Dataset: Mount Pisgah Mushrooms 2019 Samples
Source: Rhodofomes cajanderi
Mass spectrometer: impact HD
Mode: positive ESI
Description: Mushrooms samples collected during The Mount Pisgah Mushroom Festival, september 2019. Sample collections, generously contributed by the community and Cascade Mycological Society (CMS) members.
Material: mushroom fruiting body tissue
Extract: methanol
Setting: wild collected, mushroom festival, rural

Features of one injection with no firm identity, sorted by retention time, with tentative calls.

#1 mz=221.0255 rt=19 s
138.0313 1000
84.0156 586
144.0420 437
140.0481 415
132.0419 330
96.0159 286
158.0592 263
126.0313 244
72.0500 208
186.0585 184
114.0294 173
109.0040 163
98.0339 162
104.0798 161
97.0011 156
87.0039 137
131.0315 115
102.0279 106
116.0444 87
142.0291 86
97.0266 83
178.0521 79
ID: No annotation.

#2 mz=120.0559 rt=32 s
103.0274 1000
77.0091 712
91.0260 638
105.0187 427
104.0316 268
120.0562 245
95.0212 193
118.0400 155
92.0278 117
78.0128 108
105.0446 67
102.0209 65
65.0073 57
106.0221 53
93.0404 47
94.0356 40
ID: By mass alone: 105.0446 C6H5N2+.

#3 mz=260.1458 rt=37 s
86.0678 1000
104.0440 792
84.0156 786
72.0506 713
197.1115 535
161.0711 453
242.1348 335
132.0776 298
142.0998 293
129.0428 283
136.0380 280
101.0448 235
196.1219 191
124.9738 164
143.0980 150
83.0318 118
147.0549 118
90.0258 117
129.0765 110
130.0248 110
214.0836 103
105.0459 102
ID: Losses from the precursor: H2O to 242.1348.

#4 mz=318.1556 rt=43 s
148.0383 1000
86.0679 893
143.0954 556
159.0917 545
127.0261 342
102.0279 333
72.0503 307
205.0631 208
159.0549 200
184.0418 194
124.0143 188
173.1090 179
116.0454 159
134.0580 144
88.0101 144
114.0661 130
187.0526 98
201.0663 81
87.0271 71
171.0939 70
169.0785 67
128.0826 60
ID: By mass alone: 159.0917 C10H11N2+, 114.0661 C4H8N3O+.

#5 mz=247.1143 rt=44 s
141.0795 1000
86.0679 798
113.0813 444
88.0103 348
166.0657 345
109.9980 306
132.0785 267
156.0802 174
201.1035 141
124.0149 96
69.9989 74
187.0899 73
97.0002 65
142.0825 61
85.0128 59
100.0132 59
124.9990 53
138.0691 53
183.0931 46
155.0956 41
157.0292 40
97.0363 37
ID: By mass alone: 113.0813 C4H9N4+.

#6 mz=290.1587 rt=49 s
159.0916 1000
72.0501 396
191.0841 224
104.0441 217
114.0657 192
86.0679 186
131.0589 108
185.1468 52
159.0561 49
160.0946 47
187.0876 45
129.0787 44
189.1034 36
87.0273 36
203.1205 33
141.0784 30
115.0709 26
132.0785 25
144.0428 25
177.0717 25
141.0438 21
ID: By mass alone: 114.0657 C4H8N3O+.

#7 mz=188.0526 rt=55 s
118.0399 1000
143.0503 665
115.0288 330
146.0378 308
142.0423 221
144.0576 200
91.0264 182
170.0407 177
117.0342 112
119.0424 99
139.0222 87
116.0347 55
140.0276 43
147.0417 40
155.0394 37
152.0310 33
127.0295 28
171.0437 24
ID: Losses from the precursor: H2O to 170.0407. By mass alone: 118.0399 C6H4N3+.

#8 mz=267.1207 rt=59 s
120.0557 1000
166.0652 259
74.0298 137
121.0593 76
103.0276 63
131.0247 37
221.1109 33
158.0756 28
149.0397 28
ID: Unknown.

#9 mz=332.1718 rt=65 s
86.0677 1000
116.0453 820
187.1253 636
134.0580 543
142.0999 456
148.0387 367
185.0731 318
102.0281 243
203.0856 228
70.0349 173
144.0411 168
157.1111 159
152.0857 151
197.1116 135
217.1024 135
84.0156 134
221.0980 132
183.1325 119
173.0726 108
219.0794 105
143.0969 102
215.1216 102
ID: No annotation.

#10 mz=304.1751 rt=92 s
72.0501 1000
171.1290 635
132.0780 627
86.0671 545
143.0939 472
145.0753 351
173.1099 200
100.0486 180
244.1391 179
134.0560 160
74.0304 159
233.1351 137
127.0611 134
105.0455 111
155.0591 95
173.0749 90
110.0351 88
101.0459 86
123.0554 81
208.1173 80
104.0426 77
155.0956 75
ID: By mass alone: 145.0753 C9H9N2+, 123.0554 C6H7N2O+.

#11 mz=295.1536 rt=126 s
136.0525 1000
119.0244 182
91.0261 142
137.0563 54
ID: Ranked ion formulas (unconfirmed): C16H23O5+, score 0.28.

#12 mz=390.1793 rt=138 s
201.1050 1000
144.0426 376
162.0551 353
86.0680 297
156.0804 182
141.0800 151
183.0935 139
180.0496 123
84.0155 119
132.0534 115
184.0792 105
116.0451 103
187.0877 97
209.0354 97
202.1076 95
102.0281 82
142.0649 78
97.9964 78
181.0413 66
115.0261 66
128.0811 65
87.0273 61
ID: By mass alone: 156.0804 C11H10N+, 142.0649 C10H8N+, 128.0811 C5H10N3O+.

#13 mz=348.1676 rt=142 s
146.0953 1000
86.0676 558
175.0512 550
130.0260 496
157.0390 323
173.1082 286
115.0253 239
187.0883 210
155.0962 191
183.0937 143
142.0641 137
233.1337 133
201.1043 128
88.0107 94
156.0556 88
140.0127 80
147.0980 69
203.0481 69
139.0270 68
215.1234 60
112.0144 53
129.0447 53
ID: By mass alone: 156.0556 C9H6N3+, 129.0447 C8H5N2+.

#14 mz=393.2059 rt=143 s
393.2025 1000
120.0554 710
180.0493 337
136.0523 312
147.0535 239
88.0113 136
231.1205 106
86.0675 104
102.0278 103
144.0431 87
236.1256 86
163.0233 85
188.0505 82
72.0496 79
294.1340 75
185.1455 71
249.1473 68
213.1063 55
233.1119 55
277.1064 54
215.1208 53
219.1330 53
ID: Best ion formula, uncertain: C21H25N6O2+.
Peak assignments: 120.0554 C6H6N3+; 136.0523 C8H8O2+•; 144.0431 C7H4N4+•; 147.0535 C6H5N5+•; 236.1256 C11H16N4O2+•; 294.1340 C16H16N5O+ loss of C5H9NO; 393.2025 C21H25N6O2+ (precursor)

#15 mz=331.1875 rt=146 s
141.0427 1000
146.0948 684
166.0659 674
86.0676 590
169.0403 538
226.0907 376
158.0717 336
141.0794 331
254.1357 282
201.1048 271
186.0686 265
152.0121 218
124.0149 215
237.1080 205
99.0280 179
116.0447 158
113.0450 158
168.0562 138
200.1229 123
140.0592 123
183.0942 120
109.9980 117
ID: Unknown.

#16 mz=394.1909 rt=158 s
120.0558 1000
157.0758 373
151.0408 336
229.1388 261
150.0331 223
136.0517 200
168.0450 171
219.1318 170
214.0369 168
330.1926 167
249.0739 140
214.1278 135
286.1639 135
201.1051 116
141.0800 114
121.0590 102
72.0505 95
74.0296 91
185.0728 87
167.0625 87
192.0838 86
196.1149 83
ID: Losses from the precursor: C6H12O6 to 214.1278. By mass alone: 157.0758 C10H9N2+.

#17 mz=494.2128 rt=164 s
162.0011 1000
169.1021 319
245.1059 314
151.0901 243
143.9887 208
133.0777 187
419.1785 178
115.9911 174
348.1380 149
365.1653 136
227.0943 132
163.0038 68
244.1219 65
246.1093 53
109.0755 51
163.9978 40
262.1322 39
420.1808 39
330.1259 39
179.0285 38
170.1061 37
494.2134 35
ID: Losses from the precursor: C2H5NO2 to 419.1785. By mass alone: 109.0755 C6H9N2+.

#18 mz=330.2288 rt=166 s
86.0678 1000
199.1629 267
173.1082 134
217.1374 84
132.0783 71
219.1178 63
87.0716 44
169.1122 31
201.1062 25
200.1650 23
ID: Best ion formula, uncertain: C17H32NO5+. This scan alone may not settle the call. Much of the strong signal is not assigned to this ion.

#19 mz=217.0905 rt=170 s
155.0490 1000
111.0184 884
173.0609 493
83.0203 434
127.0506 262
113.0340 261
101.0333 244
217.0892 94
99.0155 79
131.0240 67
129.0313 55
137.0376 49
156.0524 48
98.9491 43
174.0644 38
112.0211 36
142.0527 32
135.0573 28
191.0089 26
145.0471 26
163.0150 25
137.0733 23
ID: Unassigned.

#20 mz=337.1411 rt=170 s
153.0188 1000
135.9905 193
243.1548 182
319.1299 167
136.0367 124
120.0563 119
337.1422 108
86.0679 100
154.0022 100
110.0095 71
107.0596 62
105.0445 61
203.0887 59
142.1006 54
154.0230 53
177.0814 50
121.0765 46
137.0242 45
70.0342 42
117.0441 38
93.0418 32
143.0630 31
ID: Losses from the precursor: H2O to 319.1299. By mass alone: 107.0596 C6H7N2+, 105.0445 C6H5N2+.

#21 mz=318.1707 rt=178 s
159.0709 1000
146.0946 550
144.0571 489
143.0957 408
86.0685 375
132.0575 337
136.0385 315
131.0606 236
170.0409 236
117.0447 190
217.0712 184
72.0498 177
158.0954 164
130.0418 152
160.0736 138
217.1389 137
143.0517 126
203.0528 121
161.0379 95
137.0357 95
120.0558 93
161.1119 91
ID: Best ion formula, uncertain: C18H24NO4+. Much of the strong signal is not assigned to this ion.

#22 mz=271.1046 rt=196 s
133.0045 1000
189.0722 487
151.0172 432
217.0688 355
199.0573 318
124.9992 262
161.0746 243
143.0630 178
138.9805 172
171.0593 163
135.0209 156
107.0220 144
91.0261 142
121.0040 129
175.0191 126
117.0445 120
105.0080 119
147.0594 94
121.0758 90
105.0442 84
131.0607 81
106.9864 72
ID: By mass alone: 131.0607 C8H7N2+, 121.0758 C7H9N2+, 117.0445 C7H5N2+, 105.0442 C6H5N2+.
